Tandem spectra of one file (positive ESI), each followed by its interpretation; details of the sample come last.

{"title": 1, "parentMz": 685.4742, "chargeState": "1+", "ions": [[60.0447, 4, "C2H6NO+"], [81.0699, 4, "C6H9+"], [86.0964, 15, "C5H12N+"], [100.1122, 39, "C6H14N+"], [186.1496, 9, "C10H20NO2+"], [196.1335, 42, "C11H18NO2+"], [200.1647, 20, "C11H22NO2+"], [210.1490, 100, "C12H20NO2+"], [211.1525, 9], [214.1440, 20, "C11H20NO3+"], [228.1596, 46, "C12H22NO3+"], [229.1632, 6], [282.2807, 5], [306.2791, 6, "C20H36NO+"], [314.1963, 8, "C16H28NO5+"], [328.2119, 14, "C17H30NO5+"], [541.3476, 6, "C28H49N2O8+"], [668.4460, 21, "C35H62N3O9+ loss of NH3"], [669.4523, 7]]}
Result: Ion C35H65N4O9+, likely [M+NH4]+ of C35H61N3O9; structure open. Likely class: Peptidomimetics. It comes off at 553 s.
Possible structures for C35H61N3O9 [M+NH4]+ (probability): Enniatin A1, CCC(C)C1C(=O)OC(C(C)C)C(=O)N(C)C(C(C)CC)C(=O)OC(C(C)C)C(=O)N(C)C(C(C)C)C(=O)OC(C(C)C)C(=O)N1C (10%); CCC(C)C1C(=O)OC(C(C)C)C(=O)N(C)C(CC(C)C)C(=O)OC(C(C)C)C(=O)N(C)C(C(C)C)C(=O)OC(C(C)C)C(=O)N1C (3%); something else (87%)

{"title": 2, "parentMz": 1137.5751, "chargeState": "1+", "ions": [[107.0491, 14, "C7H7O+"], [133.0648, 8, "C9H9O+"], [135.0804, 100, "C9H11O+"], [173.0961, 18, "C12H13O+"], [191.1068, 5, "C12H15O2+"], [285.1484, 25, "C18H21O3+"], [325.1796, 31, "C21H25O3+"], [569.2892, 8], [609.3203, 10]]}
Result: Ion C72H81O12+, likely [M+H]+ of C72H80O12; structure open. It comes off at 525 s.

{"title": 3, "parentMz": 762.5065, "chargeState": "1+", "ions": [[67.0544, 5, "C5H7+"], [81.0700, 7, "C6H9+"], [86.0965, 9, "C5H12N+"], [95.0856, 6, "C7H11+"], [120.9662, 42], [164.0084, 32, "C2H8NNaO4P+"], [184.0735, 100], [185.0770, 13], [337.2738, 8, "C21H37O3+"], [426.2381, 11, "C20H38NNaO5P+"], [457.2329, 11, "C21H39NaO7P+"], [599.5030, 5], [621.4846, 12, "C39H66NaO4+"], [719.4606, 5, "C39H69NaO8P+ loss of C2H5N"], [762.4968, 10, "C41H74NNaO8P+ precursor"]]}
Result: Best ion formula, uncertain: C41H74NNaO8P+. Likely class: Glycerophospholipids. A better scan would help confirm this. It comes off at 723 s.

{"title": 4, "parentMz": 1079.5817, "chargeState": "1+", "ions": [[336.0770, 12], [364.0711, 16], [406.0811, 12], [412.1578, 45], [424.1274, 29, "C8H22N7O13+"], [434.1122, 12], [438.1413, 36], [440.1873, 15], [442.2042, 12], [448.1284, 18], [451.1179, 24], [453.1971, 23], [465.1318, 77], [483.2122, 21], [484.2166, 25], [502.2253, 13], [525.2392, 15], [582.2361, 16], [593.2292, 23], [595.2869, 17], [607.2496, 15], [609.2616, 75], [610.2670, 14], [637.2917, 25], [638.2986, 16], [650.2984, 17], [662.3003, 22], [680.3107, 100], [681.3151, 15], [807.3975, 12, "C34H59N6O16+"], [811.4353, 20], [825.4121, 14], [864.4725, 64], [865.4749, 18], [882.4845, 76], [883.4869, 16]]}
Result: Best ion formula, uncertain: C51H83N8O17+. It comes off at 618 s.

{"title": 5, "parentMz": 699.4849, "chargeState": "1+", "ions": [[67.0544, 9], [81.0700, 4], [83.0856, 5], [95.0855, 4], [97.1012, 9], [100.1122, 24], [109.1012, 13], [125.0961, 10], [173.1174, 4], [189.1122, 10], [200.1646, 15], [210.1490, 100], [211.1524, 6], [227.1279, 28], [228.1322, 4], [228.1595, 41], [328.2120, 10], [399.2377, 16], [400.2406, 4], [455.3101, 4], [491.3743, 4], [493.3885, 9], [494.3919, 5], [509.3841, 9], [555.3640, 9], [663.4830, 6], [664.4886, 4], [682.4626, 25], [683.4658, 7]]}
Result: Fragments with one fitting formula: 125.0961 C8H13O+, 109.1012 C8H13+, 100.1122 C6H14N+, 97.1012 C7H13+, 67.0544 C5H7+. No confident formula. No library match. It comes off at 570 s.

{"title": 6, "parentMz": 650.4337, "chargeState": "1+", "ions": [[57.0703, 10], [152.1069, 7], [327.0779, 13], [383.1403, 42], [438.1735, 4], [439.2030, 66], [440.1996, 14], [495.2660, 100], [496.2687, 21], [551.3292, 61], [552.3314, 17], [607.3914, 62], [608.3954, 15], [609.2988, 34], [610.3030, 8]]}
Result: Fragments with one fitting formula: 152.1069 C9H14NO+, 57.0703 C4H9+. Tentative formulas, best first: C40H61NO4P+, score 0.15. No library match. It comes off at 630 s.

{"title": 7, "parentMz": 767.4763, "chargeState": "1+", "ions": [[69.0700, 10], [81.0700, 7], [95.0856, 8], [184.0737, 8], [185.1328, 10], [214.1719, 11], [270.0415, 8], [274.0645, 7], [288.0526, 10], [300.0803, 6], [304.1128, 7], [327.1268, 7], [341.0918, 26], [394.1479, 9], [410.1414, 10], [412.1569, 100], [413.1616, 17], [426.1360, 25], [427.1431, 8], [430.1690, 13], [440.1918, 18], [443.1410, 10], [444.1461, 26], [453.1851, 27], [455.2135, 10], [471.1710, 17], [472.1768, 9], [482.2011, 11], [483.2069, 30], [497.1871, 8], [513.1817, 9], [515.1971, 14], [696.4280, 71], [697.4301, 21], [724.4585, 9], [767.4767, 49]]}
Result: Fragments with one fitting formula: 95.0856 C7H11+, 81.0700 C6H9+, 69.0700 C5H9+. No confident formula. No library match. It comes off at 541 s.

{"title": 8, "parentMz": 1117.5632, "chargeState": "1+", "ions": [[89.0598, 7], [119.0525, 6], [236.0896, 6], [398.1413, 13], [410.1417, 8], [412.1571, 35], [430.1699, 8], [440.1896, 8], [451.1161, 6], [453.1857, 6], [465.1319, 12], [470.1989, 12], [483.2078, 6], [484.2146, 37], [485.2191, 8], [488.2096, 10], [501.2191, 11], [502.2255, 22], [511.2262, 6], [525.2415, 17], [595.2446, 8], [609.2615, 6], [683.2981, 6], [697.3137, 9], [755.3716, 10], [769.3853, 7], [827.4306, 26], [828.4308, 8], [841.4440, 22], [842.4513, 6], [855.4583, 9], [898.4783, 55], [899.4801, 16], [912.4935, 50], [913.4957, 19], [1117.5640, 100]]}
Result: Fragments with one fitting formula: 89.0598 C4H9O2+. No confident formula. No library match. It comes off at 599 s.

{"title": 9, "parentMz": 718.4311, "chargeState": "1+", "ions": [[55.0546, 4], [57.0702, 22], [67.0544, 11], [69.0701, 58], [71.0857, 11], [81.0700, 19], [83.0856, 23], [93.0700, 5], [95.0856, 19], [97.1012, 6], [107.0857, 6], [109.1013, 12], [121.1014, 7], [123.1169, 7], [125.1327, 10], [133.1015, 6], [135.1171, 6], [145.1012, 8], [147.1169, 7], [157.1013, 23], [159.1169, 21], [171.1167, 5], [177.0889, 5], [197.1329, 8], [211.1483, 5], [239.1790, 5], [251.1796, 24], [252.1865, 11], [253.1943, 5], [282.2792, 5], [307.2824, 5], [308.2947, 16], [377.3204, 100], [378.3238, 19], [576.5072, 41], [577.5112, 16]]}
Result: Fragments with one fitting formula: 171.1167 C13H15+, 159.1169 C12H15+, 157.1013 C12H13+, 147.1169 C11H15+, 145.1012 C11H13+, 135.1171 C10H15+, 133.1015 C10H13+, 125.1327 C9H17+, 123.1169 C9H15+, 121.1014 C9H13+, 109.1013 C8H13+, 107.0857 C8H11+, 97.1012 C7H13+, 95.0856 C7H11+, 93.0700 C7H9+, 83.0856 C6H11+, 81.0700 C6H9+, 71.0857 C5H11+, 69.0701 C5H9+, 67.0544 C5H7+, 57.0702 C4H9+. No confident formula. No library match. It comes off at 575 s.

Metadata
Source: Alternaria
Mass spectrometer: Q Exactive
Material: fungal culture extract
Extract: ethyl acetate
Method: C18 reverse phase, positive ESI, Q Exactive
Time: 3 weeks
Dataset: Chemical and Genetic Fungal Diversity
Keywords: LCMS, ALTERNARIA
Accession: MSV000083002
